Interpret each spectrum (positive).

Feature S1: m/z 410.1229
major: 392.1125 [C22H18NO6+ loss of H2O]	410.1249 [precursor]
moderate: 227.0701 [C14H11O3+]	255.0652 [C15H11O4+]	348.1220 [C21H18NO4+ loss of CH2O3]	391.0997	393.1154
minor: 273.0758	319.1197	377.0882
Result: Best ion formula, uncertain: C22H20NO7+. Confidence 0.53. Observed at 216 s.

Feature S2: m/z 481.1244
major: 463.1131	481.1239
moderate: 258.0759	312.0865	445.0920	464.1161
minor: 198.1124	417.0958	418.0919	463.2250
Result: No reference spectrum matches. Tentative formulas, best first: C24H21N2O9+, score 0.63. If C24H21N2O9+: fragments: 463.1131 C24H19N2O8+, 418.0919 C23H16NO7+, 312.0865 C17H14NO5+, 258.0759 C14H12NO4+. Mass differences fit H2O to 463.1131. Observed at 244 s.

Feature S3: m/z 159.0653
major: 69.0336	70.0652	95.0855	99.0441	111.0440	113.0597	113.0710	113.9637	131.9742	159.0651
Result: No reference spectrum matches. Formula: undetermined. Mass differences fit CH2O2 to 113.0597, C2H4O2 to 99.0441. Small ions: 113.0710 C5H9N2O+, 113.0597 C6H9O2+, 111.0440 C6H7O2+, 99.0441 C5H7O2+, 69.0336 C4H5O+. Observed at 22 s.

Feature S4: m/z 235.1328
major: 95.0855 [C7H11+]	161.0960 [C11H13O+ loss of C3H6O2]	175.0754 [C11H11O2+ loss of C3H8O]	175.1117 [C12H15O+ loss of C2H4O2]	189.0910 [C12H13O2+ loss of C2H6O]	191.0703 [C11H11O3+ loss of C3H8]	207.0648	217.0858	235.1328 [precursor]
moderate: 189.1272 [C13H17O+ loss of CH2O2]
Result: Ion formula C14H19O3+; adduct and structure open. Class: Pyrans. Confidence 0.99. Observed at 7 s.
Structure candidates for C14H18O3 [M+H]+, most likely first: Phomenin B, CC=C(C)C=C(C)c1cc(OC)c(C)c(=O)o1 10%; CC=C(C)C=C(C)c1oc(=O)cc(OC)c1C 7%; not listed 83%

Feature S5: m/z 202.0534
major: 62.0603 [C2H8NO+]	86.0964 [C5H12N+]	93.0699 [C7H9+]	102.0914 [C5H12NO+ loss of C3O2S]	119.0856	137.0961	147.0805	156.0477 [C7H10NOS+ loss of CH2O2]	165.0911	183.1016
Result: Likely formula C8H11NO3S ([M+H]+, ion C8H12NO3S+). This scan alone may not settle the call. Confidence 0.77. Observed at 115 s.

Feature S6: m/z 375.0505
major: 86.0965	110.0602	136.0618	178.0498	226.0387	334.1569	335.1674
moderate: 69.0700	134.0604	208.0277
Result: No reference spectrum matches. Formula: undetermined. Small ions: 136.0618 C5H6N5+, 110.0602 C6H8NO+, 86.0965 C5H12N+, 69.0700 C5H9+. Commonly read as 136.0618 (protonated adenine), 86.0965 (leucine or isoleucine immonium), though other structures fit. Observed at 77 s.

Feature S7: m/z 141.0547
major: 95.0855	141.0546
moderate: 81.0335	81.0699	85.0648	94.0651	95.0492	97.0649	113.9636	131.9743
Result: Ion formula C7H9O3+; adduct and structure open. This scan alone may not settle the call. Observed at 141 s.

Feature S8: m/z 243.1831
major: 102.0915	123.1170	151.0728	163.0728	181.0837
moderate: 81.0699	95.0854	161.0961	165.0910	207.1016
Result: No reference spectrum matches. Formula: undetermined. Small ions: 123.1170 C9H15+, 102.0915 C5H12NO+, 95.0854 C7H11+, 81.0699 C6H9+. Observed at 113 s.

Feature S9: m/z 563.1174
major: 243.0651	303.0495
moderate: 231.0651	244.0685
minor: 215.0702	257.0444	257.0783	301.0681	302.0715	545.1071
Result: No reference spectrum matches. Tentative formulas, best first: C15H28N2NaO19+, score 0.08. Observed at 210 s.

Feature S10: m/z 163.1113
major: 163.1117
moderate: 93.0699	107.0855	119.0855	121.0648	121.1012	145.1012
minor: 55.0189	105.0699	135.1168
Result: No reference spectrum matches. Tentative formulas, best first: C11H15O+, score 0.92. If C11H15O+: peaks explained: 145.1012 C11H13+, 135.1168 C10H15+, 121.0648 C8H9O+, 119.0855 C9H11+, 107.0855 C8H11+, 105.0699 C8H9+, 93.0699 C7H9+. Mass differences fit H2O to 145.1012, CO to 135.1168, C3H6 to 121.0648. Observed at 230 s.

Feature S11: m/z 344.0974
major: 81.0335 [C5H5O+]	89.0597 [C4H9O2+]	109.0285 [C6H5O2+]	127.0390 [C6H7O3+]	133.0859 [C6H13O3+]	137.0233 [C7H5O3+]	155.0338 [C7H7O4+]	327.0470
moderate: 173.0441 [C7H9O5+]	327.2013
Result: Likely formula C14H14O9 ([M+NH4]+, ion C14H18NO9+). Confidence 0.86. Observed at 141 s.

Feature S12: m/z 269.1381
major: 136.0618	181.0859 [C10H13O3+ loss of C4H8O2]	206.0829	207.1013 [C12H15O3+ loss of C2H6O2]	209.1158	209.1297	224.1045 [C12H16O4+•]	225.1120 [C12H17O4+ loss of C2H4O]	251.1269 [C14H19O4+ loss of H2O]	269.1374 [precursor]
Result: Ion formula C14H21O5+; adduct and structure open. Confidence 0.99. Observed at 60 s.

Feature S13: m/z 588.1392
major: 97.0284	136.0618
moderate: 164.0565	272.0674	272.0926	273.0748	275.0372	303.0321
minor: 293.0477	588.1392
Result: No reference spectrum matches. Formula: undetermined. Small ions: 164.0565 C6H6N5O+, 136.0618 C5H6N5+, 97.0284 C5H5O2+. Commonly read as 136.0618 (protonated adenine), though other structures fit. Observed at 194 s.

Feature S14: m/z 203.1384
major: 86.0964 [C5H12N+]	132.1020 [C6H14NO2+ loss of C3H5NO]	144.0807	156.0848	203.1393 [precursor]
moderate: 102.0914 [C5H12NO+]	157.0860 [C8H13O3+ loss of CH6N2]	157.1335 [C8H17N2O+ loss of CH2O2]	162.1124 [C7H16NO3+ loss of C2H3N]	185.0810
Result: Best ion formula, uncertain: C9H19N2O3+. Class: Carboxylic acids and derivatives. Confidence 0.87. Observed at 39 s.
Structure candidates for C9H18N2O3 [M+H]+, most likely first: Ala-Leu, CC(C)CC(NC(=O)C(C)N)C(=O)O 18%; Ala-Ile, CCC(C)C(NC(=O)C(C)N)C(=O)O 5%; not listed 77%

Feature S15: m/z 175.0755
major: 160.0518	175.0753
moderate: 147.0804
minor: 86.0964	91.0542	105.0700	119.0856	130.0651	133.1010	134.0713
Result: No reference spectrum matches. Formula: undetermined. Mass differences fit CO to 147.0804. Small ions: 134.0713 C7H8N3+, 130.0651 C9H8N+, 119.0856 C9H11+, 105.0700 C8H9+, 91.0542 C7H7+, 86.0964 C5H12N+. Commonly read as 86.0964 (leucine or isoleucine immonium), though other structures fit. Observed at 191 s.

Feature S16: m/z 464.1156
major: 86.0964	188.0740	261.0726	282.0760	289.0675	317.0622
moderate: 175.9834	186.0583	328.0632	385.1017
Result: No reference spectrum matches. Tentative formulas, best first: C17H26N3O8S2+, score 0.77. Top candidate: [M+H]+ of C17H25N3O8S2. If C17H26N3O8S2+: fragments: 328.0632 C9H18N3O6S2+, 317.0622 C12H17N2O4S2+, 188.0740 C8H14NO2S+, 186.0583 C8H12NO2S+, 86.0964 C5H12N+. Observed at 203 s.

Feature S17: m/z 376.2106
major: 376.2116 [precursor]
moderate: 221.0922	330.2061 [C20H28NO3+ loss of CH2O2]	359.1458
minor: 128.1070 [C7H14NO+]	161.1199 [C11H15N+•]	203.0817	341.1746 [C21H25O4+ loss of H2O + NH3]	358.2026	359.1862 [C21H27O5+ loss of NH3]
Result: Best ion formula, uncertain: C21H30NO5+. This scan alone may not settle the call. Confidence 0.80. Observed at 218 s.

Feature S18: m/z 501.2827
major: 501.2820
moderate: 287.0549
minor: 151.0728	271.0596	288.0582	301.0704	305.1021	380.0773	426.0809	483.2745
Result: Best ion formula, uncertain: C27H42NaO7+. This scan alone may not settle the call. Observed at 242 s.

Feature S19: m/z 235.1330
major: 175.1117 [C12H15O+ loss of C2H4O2]	217.0858	235.1327 [precursor]
moderate: 157.1012 [C12H13+ loss of C2H6O3]	159.1168 [C12H15+ loss of C2H4O3]	161.0960 [C11H13O+ loss of C3H6O2]	175.0754 [C11H11O2+ loss of C3H8O]	189.0909 [C12H13O2+ loss of C2H6O]	189.1273 [C13H17O+ loss of CH2O2]	191.0704 [C11H11O3+ loss of C3H8]
Result: Ion formula C14H19O3+; adduct and structure open. Class: Pyrans. Confidence 0.99. Observed at 107 s.
Structure candidates for C14H18O3 [M+H]+, most likely first: Phomenin B, CC=C(C)C=C(C)c1cc(OC)c(C)c(=O)o1 11%; CC=C(C)C=C(C)c1oc(=O)cc(OC)c1C 7%; not listed 82%

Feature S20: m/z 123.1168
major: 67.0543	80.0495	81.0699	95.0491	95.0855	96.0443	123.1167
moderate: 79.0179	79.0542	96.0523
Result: Ion formula C9H15+; adduct and structure open. Observed at 201 s.

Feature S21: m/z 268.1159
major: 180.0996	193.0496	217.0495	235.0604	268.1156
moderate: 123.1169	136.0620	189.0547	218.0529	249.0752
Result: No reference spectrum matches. Formula: undetermined. Small ions: 136.0620 C5H6N5+. Commonly read as 136.0620 (protonated adenine), though other structures fit. Observed at 180 s.

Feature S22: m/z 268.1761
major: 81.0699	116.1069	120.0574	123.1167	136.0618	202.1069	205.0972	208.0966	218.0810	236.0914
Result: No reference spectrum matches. Formula: undetermined. Small ions: 136.0618 C5H6N5+, 116.1069 C6H14NO+. Commonly read as 136.0618 (protonated adenine), though other structures fit. Observed at 200 s.

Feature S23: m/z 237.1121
major: 145.1012 [C11H13+ loss of C2H4O4]	159.0805 [C11H11O+ loss of C2H6O3]	173.0961 [C12H13O+ loss of CH2O2 + H2O]	191.0707 [C11H11O3+ loss of C2H6O]	191.1064 [C12H15O2+ loss of CH2O2]	201.0910 [C13H13O2+ loss of 2 H2O]	218.0530	219.0656	219.0995	237.1135 [precursor]
Result: Ion formula C13H17O4+; adduct and structure open. Confidence 1.00. Observed at 177 s.

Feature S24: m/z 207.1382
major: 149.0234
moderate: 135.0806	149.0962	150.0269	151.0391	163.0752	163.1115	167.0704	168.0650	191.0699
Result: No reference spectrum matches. Formula: undetermined. Small ions: 163.1115 C11H15O+, 149.0962 C10H13O+, 135.0806 C9H11O+. Observed at 116 s.

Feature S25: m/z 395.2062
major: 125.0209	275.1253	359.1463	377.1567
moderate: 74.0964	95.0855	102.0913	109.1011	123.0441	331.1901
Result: Best ion formula, uncertain: C21H31O7+. This scan alone may not settle the call. Observed at 215 s.

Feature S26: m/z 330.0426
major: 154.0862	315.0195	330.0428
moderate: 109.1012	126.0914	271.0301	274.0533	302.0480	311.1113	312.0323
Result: Likely formula C16H11NO5S ([M+H]+, ion C16H12NO5S+). Observed at 226 s.

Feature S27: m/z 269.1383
major: 57.0702 [C4H9+]	69.0700 [C5H9+]	71.0856 [C5H11+]	81.0699 [C6H9+]	83.0855 [C6H11+]	95.0855 [C7H11+]	209.1170 [C12H17O3+ loss of C2H4O2]	225.1117 [C12H17O4+ loss of C2H4O]	251.2010	269.1371 [precursor]
Result: Ion formula C14H21O5+; adduct and structure open. This scan alone may not settle the call. Confidence 0.97. Observed at 10 s.

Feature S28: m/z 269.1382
major: 136.0619	207.1016 [C12H15O3+ loss of C2H6O2]	209.1170 [C12H17O3+ loss of C2H4O2]	225.1120 [C12H17O4+ loss of C2H4O]	251.1272 [C14H19O4+ loss of H2O]	269.1374 [precursor]
moderate: 95.0855 [C7H11+]	113.0597 [C6H9O2+]	165.0912 [C10H13O2+]	224.1047 [C12H16O4+•]
Result: Ion formula C14H21O5+; adduct and structure open. Confidence 0.99. Observed at 112 s.

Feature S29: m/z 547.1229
major: 151.0726	257.0814 [C15H13O4+]	267.1702	285.0755 [C16H13O5+]	295.1650	511.1018 [C29H19O9+ loss of 2 H2O]	529.1127 [C29H21O10+ loss of H2O]
moderate: 168.1017	323.1600	501.1182 [C28H21O9+ loss of CH2O2]
Result: Likely formula C29H22O11 ([M+H]+, ion C29H23O11+). This scan alone may not settle the call. Confidence 0.84. Observed at 238 s.

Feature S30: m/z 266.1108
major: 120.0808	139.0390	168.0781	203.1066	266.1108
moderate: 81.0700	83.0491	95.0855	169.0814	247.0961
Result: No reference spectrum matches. Tentative formulas, best first: C10H17N3NaO4+, score 0.14. Small ions: 139.0390 C7H7O3+, 83.0491 C5H7O+, 81.0700 C6H9+. Observed at 93 s.

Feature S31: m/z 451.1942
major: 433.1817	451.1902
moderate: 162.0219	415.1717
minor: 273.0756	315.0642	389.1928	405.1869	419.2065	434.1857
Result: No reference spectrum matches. Formula: undetermined. Observed at 236 s.

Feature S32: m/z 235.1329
major: 189.0548	189.0907 [C12H13O2+ loss of C2H6O]	217.0503	217.0854	235.1324 [precursor]
moderate: 157.1012 [C12H13+ loss of C2H6O3]	159.1168 [C12H15+ loss of C2H4O3]	175.0752 [C11H11O2+ loss of C3H8O]	175.1117 [C12H15O+ loss of C2H4O2]	189.1274 [C13H17O+ loss of CH2O2]
Result: Ion formula C14H19O3+; adduct and structure open. Confidence 0.99. Observed at 157 s.
Structure candidates for C14H18O3 [M+H]+, most likely first: CC1=CC2C(C(C)C)CC1C1C(=O)OC(=O)C21 18%; CC1CC2OC(=O)C(C)C2CC2C(=O)C=CC12 3%; not listed 79%

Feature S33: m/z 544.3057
major: 95.0856 [C7H11+]	107.0491 [C7H7O+]	107.0856 [C8H11+]	109.1013 [C8H13+]	119.0854 [C9H11+]	133.1011 [C10H13+]	147.1165 [C11H15+]	175.1479 [C13H19+]	255.1747 [C18H23O+]	544.3068 [precursor]
Result: Likely formula C34H41NO5 ([M+H]+, ion C34H42NO5+). Confidence 0.88. Observed at 9 s.
Structure candidates for C34H41NO5 [M+H]+, most likely first: Phomapyrrolidone C, CC1=CC2(C)C(=C(C)C3C4CC(C)CC(C)C4C4Oc5ccc(cc5)CC5(O)N=C(O)C6(OC56)C(=O)C2C43)C1C 26%; CC1=CC2(C)C(=C(C)C3C4CC(CO)CC(C)C4C4Oc5ccc(cc5)CC5C(=O)NC(=O)C5C(=O)C2C43)C1C 5%; not listed 69%

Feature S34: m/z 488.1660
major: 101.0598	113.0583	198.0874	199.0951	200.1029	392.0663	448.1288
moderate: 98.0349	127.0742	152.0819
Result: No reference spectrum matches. Tentative formulas, best first: C23H26N3O9+, score 0.64. Top candidate: [M+H]+ of C23H25N3O9. If C23H26N3O9+: fragments: 200.1029 C8H14N3O3+, 198.0874 C8H12N3O3+, 152.0819 C7H10N3O+, 101.0598 C5H9O2+, 98.0349 C3H4N3O+. Observed at 243 s.

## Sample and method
Source: Alternaria
MS platform: Q Exactive
Material: fungal culture extract
Extract: ethyl acetate
Method: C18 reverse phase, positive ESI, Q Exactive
Time: 3 weeks
Study: Chemical and Genetic Fungal Diversity
Repository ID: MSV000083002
